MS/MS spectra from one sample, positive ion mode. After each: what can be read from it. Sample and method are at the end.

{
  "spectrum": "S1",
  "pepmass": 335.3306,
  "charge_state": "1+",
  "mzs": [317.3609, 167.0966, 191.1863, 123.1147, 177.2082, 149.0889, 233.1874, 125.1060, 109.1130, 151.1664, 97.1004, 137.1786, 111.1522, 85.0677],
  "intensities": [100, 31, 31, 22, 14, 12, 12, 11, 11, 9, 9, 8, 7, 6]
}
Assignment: The ion is C23H43O+. This scan alone may not settle the call. Some main peaks are unassigned, so the spectrum may be mixed. Retention time: 2223 s.

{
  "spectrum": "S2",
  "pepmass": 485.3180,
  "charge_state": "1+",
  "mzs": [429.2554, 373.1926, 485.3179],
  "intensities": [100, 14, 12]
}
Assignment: Best ion formula, uncertain: C30H46O3P+. Estimated probability 0.64. Retention time: 2226 s.
Peak formulas, by exact mass: 485.3179 C30H46O3P+ (precursor) | 429.2554 C26H38O3P+ (loss of C4H8) | 373.1926 C22H30O3P+

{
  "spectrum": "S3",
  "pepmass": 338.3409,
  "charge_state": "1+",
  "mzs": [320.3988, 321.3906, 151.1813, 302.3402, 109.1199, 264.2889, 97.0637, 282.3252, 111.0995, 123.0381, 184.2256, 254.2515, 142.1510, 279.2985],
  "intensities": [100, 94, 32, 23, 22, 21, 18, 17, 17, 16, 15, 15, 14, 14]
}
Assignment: The ion is C22H44NO+. This scan alone may not settle the call. Retention time: 2228 s.

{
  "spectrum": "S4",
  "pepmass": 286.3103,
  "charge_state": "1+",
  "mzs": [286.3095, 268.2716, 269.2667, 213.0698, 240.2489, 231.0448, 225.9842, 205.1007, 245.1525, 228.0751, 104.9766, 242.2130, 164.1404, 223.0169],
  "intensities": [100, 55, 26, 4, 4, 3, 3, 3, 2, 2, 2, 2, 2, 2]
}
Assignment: The ion is C18H40NO+. This scan alone may not settle the call. Retention time: 2236 s.

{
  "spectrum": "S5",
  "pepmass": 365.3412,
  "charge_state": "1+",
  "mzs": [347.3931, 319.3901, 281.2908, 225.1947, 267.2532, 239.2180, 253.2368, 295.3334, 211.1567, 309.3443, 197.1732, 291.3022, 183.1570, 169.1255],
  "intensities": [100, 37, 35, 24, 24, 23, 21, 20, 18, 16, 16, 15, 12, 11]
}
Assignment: The ion is C24H45O2+. This scan alone may not settle the call. Some main peaks are unassigned, so the spectrum may be mixed. Retention time: 2241 s.

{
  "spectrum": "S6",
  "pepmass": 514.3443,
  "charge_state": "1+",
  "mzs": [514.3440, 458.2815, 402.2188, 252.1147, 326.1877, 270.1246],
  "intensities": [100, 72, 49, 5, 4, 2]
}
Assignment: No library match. Tentative formulas, best first: C31H49NO3P+, score 0.25. Mass differences fit C4H8 to 458.2815. Retention time: 2242 s.

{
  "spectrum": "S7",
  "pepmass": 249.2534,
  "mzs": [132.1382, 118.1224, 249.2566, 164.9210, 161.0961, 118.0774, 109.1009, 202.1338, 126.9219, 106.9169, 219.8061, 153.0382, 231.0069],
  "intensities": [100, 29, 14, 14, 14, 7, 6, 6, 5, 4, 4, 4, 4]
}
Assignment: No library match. No confident formula. Small ions: 132.1382 C7H18NO+, 118.1224 C6H16NO+. Retention time: 2244 s.

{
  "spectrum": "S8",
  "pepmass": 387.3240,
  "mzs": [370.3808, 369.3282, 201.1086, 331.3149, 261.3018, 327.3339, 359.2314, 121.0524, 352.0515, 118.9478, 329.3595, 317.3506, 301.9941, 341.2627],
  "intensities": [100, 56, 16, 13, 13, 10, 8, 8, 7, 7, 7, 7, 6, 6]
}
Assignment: Best ion formula, uncertain: C24H44NaO2+. This ion alone may not settle the call. Some main peaks are unassigned, so the spectrum may be mixed. Retention time: 2247 s.

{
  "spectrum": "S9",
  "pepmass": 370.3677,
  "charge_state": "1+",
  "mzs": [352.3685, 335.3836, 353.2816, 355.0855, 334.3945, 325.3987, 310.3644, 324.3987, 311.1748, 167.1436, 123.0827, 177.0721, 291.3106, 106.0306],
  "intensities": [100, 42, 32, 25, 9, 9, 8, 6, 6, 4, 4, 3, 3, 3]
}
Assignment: Best ion formula, uncertain: C23H48NO2+. Some main peaks are unassigned, so the spectrum may be mixed. Retention time: 2250 s.

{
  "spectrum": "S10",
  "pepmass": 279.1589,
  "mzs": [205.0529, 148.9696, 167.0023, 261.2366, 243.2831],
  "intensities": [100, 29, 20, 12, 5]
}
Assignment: The ion is C16H23O4+. This scan alone may not settle the call. Some main peaks are unassigned, so the spectrum may be mixed. Retention time: 2251 s.

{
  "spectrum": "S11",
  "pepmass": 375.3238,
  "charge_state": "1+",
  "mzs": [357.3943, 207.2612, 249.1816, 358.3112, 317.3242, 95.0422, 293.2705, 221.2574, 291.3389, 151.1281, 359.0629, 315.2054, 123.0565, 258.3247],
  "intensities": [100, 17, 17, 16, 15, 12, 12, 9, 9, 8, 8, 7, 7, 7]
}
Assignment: Best ion formula, uncertain: C23H44NaO2+. This ion alone may not settle the call. Some main peaks are unassigned, so the spectrum may be mixed. Retention time: 2254 s.

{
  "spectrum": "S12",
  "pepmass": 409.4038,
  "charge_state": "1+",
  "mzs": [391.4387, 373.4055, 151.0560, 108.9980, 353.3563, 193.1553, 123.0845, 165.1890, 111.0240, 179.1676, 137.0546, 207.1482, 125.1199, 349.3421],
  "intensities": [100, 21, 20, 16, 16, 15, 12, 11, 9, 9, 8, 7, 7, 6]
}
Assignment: The ion is C27H53O2+. This scan alone may not settle the call. Some main peaks are unassigned, so the spectrum may be mixed. Retention time: 2261 s.

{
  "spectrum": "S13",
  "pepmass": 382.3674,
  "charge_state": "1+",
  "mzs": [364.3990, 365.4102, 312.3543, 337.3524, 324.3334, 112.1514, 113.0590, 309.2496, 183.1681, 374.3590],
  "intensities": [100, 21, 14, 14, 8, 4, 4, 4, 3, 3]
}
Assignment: The ion is C24H48NO2+. This scan alone may not settle the call. Some main peaks are unassigned, so the spectrum may be mixed. Retention time: 2263 s.

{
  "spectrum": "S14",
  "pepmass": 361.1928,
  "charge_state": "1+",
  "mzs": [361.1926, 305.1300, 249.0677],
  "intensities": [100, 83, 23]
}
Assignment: Best ion formula, uncertain: C21H30O3P+. Estimated probability 0.63. Retention time: 2264 s.
Ranked candidates for C21H29O3P [M+H]+: CC(C)(C)c1ccc(OP(C)(=O)Oc2ccc(C(C)(C)C)cc2)cc1 (10%) | CC(C)(C)c1ccccc1OP(C)(=O)Oc1ccccc1C(C)(C)C (in silico) (3%) | none of these (87%)
Peak formulas, by exact mass: 361.1926 C21H30O3P+ (precursor) | 305.1300 C17H22O3P+ (loss of C4H8) | 249.0677 C13H14O3P+

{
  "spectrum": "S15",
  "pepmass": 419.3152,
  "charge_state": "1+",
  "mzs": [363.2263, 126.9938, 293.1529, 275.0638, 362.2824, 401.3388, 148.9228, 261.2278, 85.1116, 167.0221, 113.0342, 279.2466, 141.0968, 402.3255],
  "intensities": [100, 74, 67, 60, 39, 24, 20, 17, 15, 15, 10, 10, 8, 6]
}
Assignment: Best ion formula, uncertain: C26H43O4+. This scan alone may not settle the call. Some main peaks are unassigned, so the spectrum may be mixed. Retention time: 2290 s.

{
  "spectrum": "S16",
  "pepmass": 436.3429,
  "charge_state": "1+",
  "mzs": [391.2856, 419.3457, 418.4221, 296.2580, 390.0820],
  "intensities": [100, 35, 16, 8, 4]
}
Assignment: Best ion formula, uncertain: C26H46NO4+. This scan alone may not settle the call. Estimated probability 0.87. Retention time: 2296 s.
Peak formulas, by exact mass: 391.2856 C24H39O4+ (loss of C2H7N) | 296.2580 C18H34NO2+

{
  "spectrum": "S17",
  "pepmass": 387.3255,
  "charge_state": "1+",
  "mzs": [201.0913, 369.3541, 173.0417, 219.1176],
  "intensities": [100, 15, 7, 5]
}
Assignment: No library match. Tentative formulas, best first: C26H43O2+, score 0.28. Retention time: 2305 s.

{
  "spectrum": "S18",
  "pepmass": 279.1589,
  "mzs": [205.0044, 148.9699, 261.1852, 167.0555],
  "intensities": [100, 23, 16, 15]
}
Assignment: The ion is C16H23O4+. This scan alone may not settle the call. Some main peaks are unassigned, so the spectrum may be mixed. Retention time: 2315 s.

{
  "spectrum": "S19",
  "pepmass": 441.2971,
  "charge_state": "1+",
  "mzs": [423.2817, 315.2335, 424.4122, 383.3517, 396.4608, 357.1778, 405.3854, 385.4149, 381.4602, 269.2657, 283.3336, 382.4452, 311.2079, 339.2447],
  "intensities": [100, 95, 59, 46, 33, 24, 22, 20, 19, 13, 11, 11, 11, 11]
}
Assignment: The ion is C26H42NaO4+. This ion alone may not settle the call. Retention time: 2316 s.

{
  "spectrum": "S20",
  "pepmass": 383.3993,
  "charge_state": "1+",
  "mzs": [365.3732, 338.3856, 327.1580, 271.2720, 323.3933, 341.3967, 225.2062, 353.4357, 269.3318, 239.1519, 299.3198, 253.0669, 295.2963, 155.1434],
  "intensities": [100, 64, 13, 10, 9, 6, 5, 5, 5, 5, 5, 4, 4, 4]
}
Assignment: The ion is C24H51N2O+. This scan alone may not settle the call. Some main peaks are unassigned, so the spectrum may be mixed. Retention time: 2320 s.

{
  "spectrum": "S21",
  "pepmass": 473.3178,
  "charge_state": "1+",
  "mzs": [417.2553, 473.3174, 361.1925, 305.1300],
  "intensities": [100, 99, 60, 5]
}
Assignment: Ion C29H46O3P+, likely [M+H]+ of C29H45O3P; structure open. Class: Benzene and substituted derivatives. Estimated probability 0.70. Retention time: 2321 s.
Ranked candidates for C29H45O3P [M+H]+: CC(C)(C)c1ccc(OP(C)(=O)Oc2ccc(C(C)(C)C)cc2C(C)(C)C)c(C(C)(C)C)c1 (30%) | bis(2,4-ditert-butylphenyl) methyl phosphite, COP(Oc1ccc(C(C)(C)C)cc1C(C)(C)C)Oc1ccc(C(C)(C)C)cc1C(C)(C)C (11%) | Cc1cc(C(C)(C)C)c(OP(O)Oc2ccc(C(C)(C)C)cc2C(C)(C)C)c(C(C)(C)C)c1 (4%) | Cc1cc(C(C)(C)C)cc(C(C)(C)C)c1OP(O)Oc1ccc(C(C)(C)C)cc1C(C)(C)C (3%) | none of these (52%)
Peak formulas, by exact mass: 473.3174 C29H46O3P+ (precursor) | 417.2553 C25H38O3P+ (loss of C4H8) | 361.1925 C21H30O3P+ | 305.1300 C17H22O3P+

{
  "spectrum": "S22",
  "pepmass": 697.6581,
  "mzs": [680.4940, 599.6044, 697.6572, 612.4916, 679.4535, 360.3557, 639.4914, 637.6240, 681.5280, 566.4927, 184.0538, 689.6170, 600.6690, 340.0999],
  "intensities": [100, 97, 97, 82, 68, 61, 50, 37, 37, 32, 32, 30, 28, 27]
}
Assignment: The ion is C44H86N2NaO2+. This ion alone may not settle the call. Some main peaks are unassigned, so the spectrum may be mixed. Retention time: 2323 s.

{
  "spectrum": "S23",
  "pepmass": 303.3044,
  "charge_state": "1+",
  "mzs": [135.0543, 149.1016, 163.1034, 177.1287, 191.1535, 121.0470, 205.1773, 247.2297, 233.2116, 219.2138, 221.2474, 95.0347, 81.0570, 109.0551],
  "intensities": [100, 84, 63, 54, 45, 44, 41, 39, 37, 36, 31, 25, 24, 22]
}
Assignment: The ion is C22H39+. This scan alone may not settle the call. Some main peaks are unassigned, so the spectrum may be mixed. Retention time: 2324 s.

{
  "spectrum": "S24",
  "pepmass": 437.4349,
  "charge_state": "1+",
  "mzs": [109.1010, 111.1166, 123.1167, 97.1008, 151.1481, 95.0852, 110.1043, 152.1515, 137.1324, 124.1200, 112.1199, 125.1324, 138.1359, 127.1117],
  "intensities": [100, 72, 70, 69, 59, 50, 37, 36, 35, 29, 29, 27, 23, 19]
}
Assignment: Best ion formula, uncertain: C29H57O2+. Estimated probability 0.77. Retention time: 2325 s.
Peak formulas, by exact mass: 151.1481 C11H19+ | 137.1324 C10H17+ | 127.1117 C8H15O+ | 125.1324 C9H17+ | 123.1167 C9H15+ | 111.1166 C8H15+ | 109.1010 C8H13+ | 97.1008 C7H13+ | 95.0852 C7H11+

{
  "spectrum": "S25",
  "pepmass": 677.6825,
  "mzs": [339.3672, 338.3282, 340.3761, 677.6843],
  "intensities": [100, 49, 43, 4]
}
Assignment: Best ion formula, uncertain: C44H87N2O2+. What was isolated is the M+2 isotope of that ion. Retention time: 2329 s.

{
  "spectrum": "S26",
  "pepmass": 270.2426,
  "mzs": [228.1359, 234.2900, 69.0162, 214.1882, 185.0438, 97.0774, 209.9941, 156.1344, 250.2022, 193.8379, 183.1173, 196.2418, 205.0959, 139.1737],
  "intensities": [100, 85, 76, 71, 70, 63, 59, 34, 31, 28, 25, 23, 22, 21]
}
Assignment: Best ion formula, uncertain: C16H32NO2+. Some main peaks are unassigned, so the spectrum may be mixed. Retention time: 2343 s.

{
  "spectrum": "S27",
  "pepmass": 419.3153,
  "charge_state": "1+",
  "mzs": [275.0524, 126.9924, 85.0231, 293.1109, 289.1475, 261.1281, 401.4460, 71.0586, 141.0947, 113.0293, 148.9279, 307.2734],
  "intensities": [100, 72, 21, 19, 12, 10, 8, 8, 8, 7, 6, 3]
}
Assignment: The ion is C26H43O4+. This scan alone may not settle the call. Some main peaks are unassigned, so the spectrum may be mixed. Retention time: 2346 s.

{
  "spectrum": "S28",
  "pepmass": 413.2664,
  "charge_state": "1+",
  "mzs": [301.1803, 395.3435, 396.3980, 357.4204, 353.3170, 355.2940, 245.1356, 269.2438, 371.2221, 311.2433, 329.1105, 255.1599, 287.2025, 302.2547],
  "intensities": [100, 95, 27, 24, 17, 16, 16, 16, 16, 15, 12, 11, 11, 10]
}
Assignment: Best ion formula, uncertain: C24H38NaO4+. Retention time: 2347 s.

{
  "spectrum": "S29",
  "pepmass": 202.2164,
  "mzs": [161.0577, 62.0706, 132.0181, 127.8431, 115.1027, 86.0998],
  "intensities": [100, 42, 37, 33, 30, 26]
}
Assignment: Best ion formula, uncertain: C12H28NO+. Some main peaks are unassigned, so the spectrum may be mixed. Retention time: 2352 s.

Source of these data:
Source: Homo sapiens
Acquired on: LTQ Orbitrap Velos
This injection: time: 0 h; treatment: icMERS-CoV infection; material: primary lung fibroblasts; method: lipidomics LC-MS/MS, positive mode, HSS T3, LTQ Orbitrap Velos
Data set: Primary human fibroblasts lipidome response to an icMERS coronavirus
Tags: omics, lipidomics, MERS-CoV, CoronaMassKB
